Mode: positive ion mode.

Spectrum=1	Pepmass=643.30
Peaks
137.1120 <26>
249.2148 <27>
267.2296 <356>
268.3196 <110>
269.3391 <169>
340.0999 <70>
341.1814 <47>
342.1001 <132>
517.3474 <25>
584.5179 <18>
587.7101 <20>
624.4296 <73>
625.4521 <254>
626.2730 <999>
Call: No confident formula. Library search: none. Elutes at 3163 s.

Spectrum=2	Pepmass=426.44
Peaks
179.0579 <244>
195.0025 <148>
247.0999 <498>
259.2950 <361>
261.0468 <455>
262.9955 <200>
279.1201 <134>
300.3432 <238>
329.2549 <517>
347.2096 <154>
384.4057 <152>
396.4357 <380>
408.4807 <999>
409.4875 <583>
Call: No confident formula. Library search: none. Elutes at 3261 s.

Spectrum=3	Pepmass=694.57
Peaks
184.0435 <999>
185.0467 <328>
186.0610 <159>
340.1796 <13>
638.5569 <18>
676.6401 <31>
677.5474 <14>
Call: No confident formula. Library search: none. Elutes at 3245 s.

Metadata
Source: Homo sapiens
Instrument: LTQ Orbitrap Velos
Study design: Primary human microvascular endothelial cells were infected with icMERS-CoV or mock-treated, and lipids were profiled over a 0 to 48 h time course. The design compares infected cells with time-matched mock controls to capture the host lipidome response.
This injection: extract: MPLEx chloroform phase (lipids); time: 12 h; treatment: mock infection; material: primary human microvascular endothelial cells; method: lipidomics, positive mode, HSS T3 column, LTQ Orbitrap Velos
Title: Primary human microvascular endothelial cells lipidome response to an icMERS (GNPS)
